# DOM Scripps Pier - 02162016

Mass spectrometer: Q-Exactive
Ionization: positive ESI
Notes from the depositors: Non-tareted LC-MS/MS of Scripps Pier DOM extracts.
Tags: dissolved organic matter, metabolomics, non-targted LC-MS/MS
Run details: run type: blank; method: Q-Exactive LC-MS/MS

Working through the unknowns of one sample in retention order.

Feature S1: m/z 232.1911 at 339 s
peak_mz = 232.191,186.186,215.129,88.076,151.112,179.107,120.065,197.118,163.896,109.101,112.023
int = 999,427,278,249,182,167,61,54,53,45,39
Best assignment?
Likely formula C12H25NO3 ([M+H]+, ion C12H26NO3+).
Chance of each structure for C12H25NO3 [M+H]+: CCCCCCCCN(CCO)CC(=O)O (in silico): 0.13; not listed: 0.87
Annotated peaks: m/z 232.191 precursor; m/z 186.186 C11H24NO+ (loss of CH2O2); m/z 151.112 C10H15O+ (loss of C2H11NO2); m/z 120.065 C4H10NO3+; m/z 109.101 C8H13+; m/z 88.076 C4H10NO+

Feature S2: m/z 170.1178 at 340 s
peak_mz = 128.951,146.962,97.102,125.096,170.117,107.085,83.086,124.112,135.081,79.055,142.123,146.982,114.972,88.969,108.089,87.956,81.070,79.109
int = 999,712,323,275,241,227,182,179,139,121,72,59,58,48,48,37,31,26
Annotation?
The ion is C9H16NO2+. May be an in-source fragment. Some main peaks are unassigned, so the spectrum may be mixed.

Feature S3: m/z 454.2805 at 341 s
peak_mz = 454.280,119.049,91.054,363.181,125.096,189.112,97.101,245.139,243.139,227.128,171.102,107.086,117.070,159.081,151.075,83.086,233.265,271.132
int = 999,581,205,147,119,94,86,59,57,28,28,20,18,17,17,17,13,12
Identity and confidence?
Formula candidates: C24H40NO7+, score 0.83. Under C24H40NO7+: main product ions: 245.139 C12H21O5+, 243.139 C16H19O2+, 227.128 C12H19O4+, 189.112 C9H17O4+, 171.102 C9H15O3+, 125.096 C8H13O+, 119.049 C8H7O+, 97.101 C7H13+, 91.054 C7H7+.

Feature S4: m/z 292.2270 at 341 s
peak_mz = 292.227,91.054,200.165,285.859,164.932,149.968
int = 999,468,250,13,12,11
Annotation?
Likely formula C18H29NO2 ([M+H]+, ion C18H30NO2+).
Annotated peaks: m/z 292.227 precursor; m/z 200.165 C11H22NO2+ (loss of C7H8); m/z 91.054 C7H7+

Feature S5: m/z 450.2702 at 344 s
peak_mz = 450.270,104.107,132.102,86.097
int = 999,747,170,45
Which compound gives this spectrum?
Low-mass fragments fit 132.102 C6H14NO2+, 104.107 C5H14NO+, 86.097 C5H12N+. Formula candidates: C21H40NO9+, score 0.87.

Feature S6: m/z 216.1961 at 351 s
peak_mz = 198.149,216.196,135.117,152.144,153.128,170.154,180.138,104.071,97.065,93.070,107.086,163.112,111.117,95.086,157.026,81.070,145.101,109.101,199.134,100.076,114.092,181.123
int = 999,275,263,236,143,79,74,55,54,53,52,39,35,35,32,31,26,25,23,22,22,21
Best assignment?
The ion is C12H26NO2+. Some main peaks are unassigned, so the spectrum may be mixed.

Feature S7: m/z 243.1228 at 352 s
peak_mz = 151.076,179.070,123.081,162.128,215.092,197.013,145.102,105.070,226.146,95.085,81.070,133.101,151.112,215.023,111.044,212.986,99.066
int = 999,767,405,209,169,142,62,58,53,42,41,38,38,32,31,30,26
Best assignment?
Best ion formula, uncertain: C12H19O5+.
Chance of each structure for C12H18O5 [M+H]+: CCOC(C)(C)C=C1C=C(C(=O)O)C(O)CO1: 0.06; COC(=O)C1C(C(=O)OC)C2(C)CCC1(C)O2: 0.05; not listed: 0.89
Annotated peaks: m/z 215.092 C10H15O5+ (loss of C2H4); m/z 179.070 C10H11O3+ (loss of C2H8O2); m/z 151.076 C9H11O2+ (loss of C3H8O3); m/z 145.102 C11H13+ (loss of CH6O5); m/z 123.081 C8H11O+; m/z 105.070 C8H9+; m/z 95.085 C7H11+; m/z 81.070 C6H9+

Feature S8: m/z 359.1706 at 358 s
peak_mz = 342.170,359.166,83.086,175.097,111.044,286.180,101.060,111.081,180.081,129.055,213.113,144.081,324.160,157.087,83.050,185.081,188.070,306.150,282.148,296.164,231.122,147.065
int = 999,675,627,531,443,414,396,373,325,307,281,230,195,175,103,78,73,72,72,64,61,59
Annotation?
Losses from the precursor: C6H10O4 to 213.113. Low-mass fragments fit 157.087 C8H13O3+, 144.081 C10H10N+, 111.081 C7H11O+, 111.044 C6H7O2+, 101.060 C5H9O2+, 83.086 C6H11+, 83.050 C5H7O+.

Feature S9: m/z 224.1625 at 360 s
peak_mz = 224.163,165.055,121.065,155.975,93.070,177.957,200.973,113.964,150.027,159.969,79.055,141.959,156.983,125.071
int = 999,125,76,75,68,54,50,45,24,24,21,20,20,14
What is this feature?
The ion is C11H23NNaO2+. This ion alone may not settle the call.

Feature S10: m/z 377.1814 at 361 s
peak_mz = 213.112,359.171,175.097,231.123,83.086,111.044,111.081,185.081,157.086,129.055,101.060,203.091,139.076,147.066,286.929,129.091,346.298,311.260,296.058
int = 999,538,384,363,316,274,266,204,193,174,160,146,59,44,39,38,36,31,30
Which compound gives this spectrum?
Probably not a sample metabolite as such: magnesium adduct ion, MgC17H27N3O5+.

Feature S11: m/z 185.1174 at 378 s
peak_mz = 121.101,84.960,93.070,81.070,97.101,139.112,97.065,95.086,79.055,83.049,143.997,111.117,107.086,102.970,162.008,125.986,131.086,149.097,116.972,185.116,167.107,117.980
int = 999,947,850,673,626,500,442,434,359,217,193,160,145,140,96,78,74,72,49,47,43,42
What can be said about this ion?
Likely formula C10H16O3 ([M+H]+, ion C10H17O3+).
Annotated peaks: m/z 185.116 precursor; m/z 167.107 C10H15O2+ (loss of H2O); m/z 149.097 C10H13O+ (loss of 2 H2O); m/z 139.112 C9H15O+ (loss of CH2O2); m/z 131.086 C10H11+ (loss of 3 H2O); m/z 121.101 C9H13+ (loss of CH2O2 + H2O); m/z 111.117 C8H15+ (loss of C2H2O3); m/z 107.086 C8H11+ (loss of C2H6O3); m/z 97.101 C7H13+ (loss of C3H4O3); m/z 97.065 C6H9O+ (loss of C4H8O2); m/z 95.086 C7H11+ (loss of C3H6O3); m/z 93.070 C7H9+ (loss of C3H8O3); m/z 83.049 C5H7O+; m/z 81.070 C6H9+; m/z 79.055 C6H7+

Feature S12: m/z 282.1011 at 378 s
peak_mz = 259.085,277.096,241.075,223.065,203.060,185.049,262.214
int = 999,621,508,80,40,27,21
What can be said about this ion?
Likely metal adduct ion.

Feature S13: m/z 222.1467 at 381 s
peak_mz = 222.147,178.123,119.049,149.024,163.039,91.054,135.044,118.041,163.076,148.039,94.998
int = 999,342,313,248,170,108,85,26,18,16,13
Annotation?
Best ion formula, uncertain: C11H21NNaO2+.

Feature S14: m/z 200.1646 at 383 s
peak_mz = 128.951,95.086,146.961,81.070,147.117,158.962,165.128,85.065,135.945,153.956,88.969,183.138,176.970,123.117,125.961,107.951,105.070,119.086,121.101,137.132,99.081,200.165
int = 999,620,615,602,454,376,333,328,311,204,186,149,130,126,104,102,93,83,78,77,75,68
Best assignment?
The ion is C11H22NO2+. Some main peaks are unassigned, so the spectrum may be mixed.

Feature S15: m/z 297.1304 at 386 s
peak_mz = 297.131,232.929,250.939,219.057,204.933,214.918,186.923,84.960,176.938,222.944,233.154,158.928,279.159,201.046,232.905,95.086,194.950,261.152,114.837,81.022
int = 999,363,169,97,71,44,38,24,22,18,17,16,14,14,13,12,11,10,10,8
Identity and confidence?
The ion is C13H22NaO6+. This ion alone may not settle the call.

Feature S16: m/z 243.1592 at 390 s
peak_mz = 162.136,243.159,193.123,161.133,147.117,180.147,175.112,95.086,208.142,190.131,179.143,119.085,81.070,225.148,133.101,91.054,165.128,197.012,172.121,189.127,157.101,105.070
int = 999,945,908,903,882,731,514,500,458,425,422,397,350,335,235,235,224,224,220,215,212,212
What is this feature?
The ion is C13H23O4+.
Annotated peaks: m/z 243.159 precursor; m/z 225.148 C13H21O3+ (loss of H2O); m/z 193.123 C12H17O2+ (loss of CH6O2); m/z 189.127 C13H17O+ (loss of 3 H2O); m/z 179.143 C12H19O+ (loss of CH2O2 + H2O); m/z 175.112 C12H15O+ (loss of CH8O3); m/z 165.128 C11H17O+ (loss of C2H6O3); m/z 161.133 C12H17+ (loss of CH6O4); m/z 157.101 C12H13+ (loss of CH10O4); m/z 147.117 C11H15+ (loss of C2H8O4); m/z 133.101 C10H13+; m/z 119.085 C9H11+; m/z 105.070 C8H9+; m/z 95.086 C7H11+; m/z 91.054 C7H7+; m/z 81.070 C6H9+

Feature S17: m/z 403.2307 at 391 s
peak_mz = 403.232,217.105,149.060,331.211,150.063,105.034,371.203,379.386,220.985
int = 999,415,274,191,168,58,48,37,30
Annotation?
Best ion formula, uncertain: C18H36NaO8+.
Annotated peaks: m/z 403.232 precursor; m/z 371.203 C17H32NaO7+ (loss of CH4O); m/z 217.105 C8H18NaO5+; m/z 149.060 C9H9O2+; m/z 105.034 C7H5O+

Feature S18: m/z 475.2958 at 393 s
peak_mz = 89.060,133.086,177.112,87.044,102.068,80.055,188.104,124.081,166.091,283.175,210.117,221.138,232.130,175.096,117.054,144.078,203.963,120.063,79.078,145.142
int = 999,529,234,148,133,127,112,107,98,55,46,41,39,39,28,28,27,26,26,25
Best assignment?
Low-mass fragments fit 133.086 C6H13O3+, 89.060 C4H9O2+, 87.044 C4H7O2+.

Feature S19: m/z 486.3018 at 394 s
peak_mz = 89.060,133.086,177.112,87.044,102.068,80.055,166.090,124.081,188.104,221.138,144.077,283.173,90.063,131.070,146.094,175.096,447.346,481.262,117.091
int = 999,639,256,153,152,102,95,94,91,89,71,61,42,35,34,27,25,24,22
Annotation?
Low-mass fragments fit 133.086 C6H13O3+, 89.060 C4H9O2+, 87.044 C4H7O2+.

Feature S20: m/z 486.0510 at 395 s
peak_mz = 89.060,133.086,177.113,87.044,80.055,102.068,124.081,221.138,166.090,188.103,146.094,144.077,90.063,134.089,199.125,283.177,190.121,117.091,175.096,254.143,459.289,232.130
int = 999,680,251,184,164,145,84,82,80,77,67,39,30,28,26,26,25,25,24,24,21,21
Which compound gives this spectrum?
Low-mass fragments fit 133.086 C6H13O3+, 89.060 C4H9O2+, 87.044 C4H7O2+.

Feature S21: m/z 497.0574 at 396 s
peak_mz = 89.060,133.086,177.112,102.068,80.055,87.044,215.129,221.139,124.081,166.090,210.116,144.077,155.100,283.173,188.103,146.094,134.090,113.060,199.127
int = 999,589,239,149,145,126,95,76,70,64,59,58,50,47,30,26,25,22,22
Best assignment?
Low-mass fragments fit 144.077 C5H10N3O2+, 133.086 C6H13O3+, 89.060 C4H9O2+, 87.044 C4H7O2+.

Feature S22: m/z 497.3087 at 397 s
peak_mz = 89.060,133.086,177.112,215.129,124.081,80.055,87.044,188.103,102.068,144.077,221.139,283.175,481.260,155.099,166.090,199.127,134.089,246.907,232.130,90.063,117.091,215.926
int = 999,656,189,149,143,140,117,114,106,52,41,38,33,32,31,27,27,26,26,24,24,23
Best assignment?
Low-mass fragments fit 144.077 C5H10N3O2+, 133.086 C6H13O3+, 89.060 C4H9O2+, 87.044 C4H7O2+.
